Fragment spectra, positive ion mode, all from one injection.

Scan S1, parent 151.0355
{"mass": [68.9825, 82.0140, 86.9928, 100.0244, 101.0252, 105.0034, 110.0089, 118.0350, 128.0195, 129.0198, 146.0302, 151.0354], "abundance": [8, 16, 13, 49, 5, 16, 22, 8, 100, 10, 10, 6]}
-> Likely magnesium adduct ion: MgC5H7N2O2+. (p = 0.79). Eluted at 4.1 min.

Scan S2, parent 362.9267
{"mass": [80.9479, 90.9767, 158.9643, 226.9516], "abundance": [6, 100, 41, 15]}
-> Likely salt cluster ion: C5H5O10Na6+. (p = 0.94). Eluted at 4.1 min.

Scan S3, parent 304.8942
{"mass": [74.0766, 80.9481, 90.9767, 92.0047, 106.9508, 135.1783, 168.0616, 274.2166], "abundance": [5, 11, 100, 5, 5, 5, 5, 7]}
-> Reads as inorganic or metal-containing ion. This scan alone may not settle the call. (p = 0.78). Eluted at 4.2 min.

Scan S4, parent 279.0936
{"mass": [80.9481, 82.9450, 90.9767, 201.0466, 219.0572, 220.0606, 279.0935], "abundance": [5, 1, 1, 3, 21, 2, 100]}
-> Best ion formula, uncertain: C18H16OP+. Eluted at 4.2 min.

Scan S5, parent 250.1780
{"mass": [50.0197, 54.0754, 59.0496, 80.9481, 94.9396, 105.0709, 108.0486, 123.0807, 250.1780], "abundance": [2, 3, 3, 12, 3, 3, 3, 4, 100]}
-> Ion formula C13H25NNaO2+; adduct and structure open. Another ion of the same compound would help confirm this. Eluted at 4.2 min.

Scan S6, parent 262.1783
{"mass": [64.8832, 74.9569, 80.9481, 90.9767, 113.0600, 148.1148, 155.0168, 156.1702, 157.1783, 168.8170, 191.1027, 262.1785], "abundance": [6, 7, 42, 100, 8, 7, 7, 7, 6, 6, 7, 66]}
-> Reads as inorganic or metal-containing ion. This scan alone may not settle the call. (p = 0.78). Eluted at 4.3 min.

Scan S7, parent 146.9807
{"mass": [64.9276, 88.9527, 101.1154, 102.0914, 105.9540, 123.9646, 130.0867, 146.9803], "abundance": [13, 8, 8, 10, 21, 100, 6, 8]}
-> Reads as inorganic or metal-containing ion. (p = 0.80). Eluted at 4.3 min.

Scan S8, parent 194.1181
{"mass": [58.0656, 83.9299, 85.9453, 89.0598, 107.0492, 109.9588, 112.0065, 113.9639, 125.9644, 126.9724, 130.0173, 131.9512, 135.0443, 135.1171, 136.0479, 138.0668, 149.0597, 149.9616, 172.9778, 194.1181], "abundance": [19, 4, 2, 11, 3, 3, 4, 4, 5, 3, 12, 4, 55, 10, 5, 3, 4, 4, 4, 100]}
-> Best ion formula, uncertain: C11H16NO2+. (p = 0.62). Eluted at 4.3 min.
Chance of each structure: (3-carboxyphenyl)methyl-trimethylazanium, C[N+](C)(C)Cc1cccc(C(=O)O)c1 as [M]+: 0.34; (4-carboxyphenyl)methyl-trimethylazanium, C[N+](C)(C)Cc1ccc(C(=O)O)cc1 as [M]+: 0.12; 1,3-Benzodioxolylbutanamine, CCC(N)Cc1ccc2c(c1)OCO2 as [M+H]+: 0.05; something else: 0.49
Peak formulas, by exact mass: 194.1181: C11H16NO2+ precursor; 149.0597: C9H9O2+ loss of C2H7N; 135.1171: C10H15+ loss of CHNO2; 135.0443: C8H7O2+ loss of C3H9N; 107.0492: C7H7O+ loss of C4H9NO; 58.0656: C3H8N+

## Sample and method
Species: Homo sapiens
MS platform: Q Exactive
Material: serum
Project: U19 T1000 Serum Untargeted Metabolomics
Tags: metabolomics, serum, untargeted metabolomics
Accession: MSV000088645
